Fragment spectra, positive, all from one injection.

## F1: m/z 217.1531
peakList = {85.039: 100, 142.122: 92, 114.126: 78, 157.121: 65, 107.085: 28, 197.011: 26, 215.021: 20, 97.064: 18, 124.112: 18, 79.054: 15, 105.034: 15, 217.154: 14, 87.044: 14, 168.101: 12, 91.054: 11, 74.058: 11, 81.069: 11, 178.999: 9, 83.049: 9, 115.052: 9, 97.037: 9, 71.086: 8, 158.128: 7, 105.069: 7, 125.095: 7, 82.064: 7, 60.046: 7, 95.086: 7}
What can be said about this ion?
Ion formula probably C10H21N2O3+. This scan alone may not settle the call. Estimated probability 0.74. It comes off at 3.3 min.
Fragment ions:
  m/z 60.046 C2H6NO+
  m/z 71.086 C5H11+
  m/z 74.058 C3H8NO+
  m/z 79.054 C6H7+
  m/z 81.069 C6H9+
  m/z 82.064 C5H8N+
  m/z 83.049 C5H7O+
  m/z 85.039 C3H5N2O+
  m/z 91.054 C7H7+
  m/z 95.086 C7H11+
  m/z 97.037 C4H5N2O+
  m/z 97.064 C6H9O+
  m/z 105.034 C7H5O+
  m/z 105.069 C8H9+
  m/z 107.085 C8H11+
  m/z 114.126 C7H16N+
  m/z 115.052 C9H7+
  m/z 124.112 C8H14N+ (loss of C2H7NO3)
  m/z 125.095 C8H13O+ (loss of C2H8N2O2)
  m/z 142.122 C8H16NO+ (loss of C2H5NO2)
  m/z 157.121 C9H17O2+ (loss of CH4N2O)
  m/z 168.101 C9H14NO2+ (loss of CH7NO)
  m/z 217.154 precursor

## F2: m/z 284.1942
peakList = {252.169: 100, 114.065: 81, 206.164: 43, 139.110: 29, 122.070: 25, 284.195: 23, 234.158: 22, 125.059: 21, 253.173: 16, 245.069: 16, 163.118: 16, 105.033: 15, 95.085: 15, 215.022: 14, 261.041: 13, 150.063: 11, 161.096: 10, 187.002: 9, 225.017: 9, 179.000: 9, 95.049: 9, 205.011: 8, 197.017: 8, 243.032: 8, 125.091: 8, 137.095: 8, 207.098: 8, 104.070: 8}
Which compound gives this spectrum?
Ion C14H26N3O3+, likely [M+H]+ of C14H25N3O3; structure open. This scan alone may not settle the call. Estimated probability 0.82. It comes off at 3.5 min.
Fragment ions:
  m/z 95.049 C6H7O+
  m/z 95.085 C7H11+
  m/z 104.070 C4H10NO2+
  m/z 105.033 C7H5O+
  m/z 114.065 C4H8N3O+
  m/z 122.070 C6H8N3+
  m/z 125.059 C7H9O2+
  m/z 137.095 C9H13O+
  m/z 139.110 C9H15O+
  m/z 161.096 C11H13O+
  m/z 206.164 C12H20N3+ (loss of C2H6O3)
  m/z 234.158 C13H20N3O+ (loss of CH6O2)
  m/z 252.169 C13H22N3O2+ (loss of CH4O)
  m/z 284.195 precursor

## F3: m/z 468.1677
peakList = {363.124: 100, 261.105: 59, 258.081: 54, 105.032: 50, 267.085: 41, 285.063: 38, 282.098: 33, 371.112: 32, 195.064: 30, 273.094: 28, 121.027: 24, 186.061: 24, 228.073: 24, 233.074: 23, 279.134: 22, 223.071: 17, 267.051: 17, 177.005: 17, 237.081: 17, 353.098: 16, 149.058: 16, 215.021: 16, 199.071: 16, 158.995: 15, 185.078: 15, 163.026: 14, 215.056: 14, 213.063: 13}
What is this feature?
Probably not a sample metabolite as such: calcium adduct ion, CaC18H36O9S+. Estimated probability 0.56. It comes off at 3.8 min.

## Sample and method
Source: Homo sapiens
MS platform: maXis
Preparation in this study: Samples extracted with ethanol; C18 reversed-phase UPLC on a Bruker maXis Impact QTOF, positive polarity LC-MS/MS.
Sample metadata: material: oral cavity swab; method: C18 RP-UPLC maXis Impact positive mode; clinical group: healthy late preterm infant
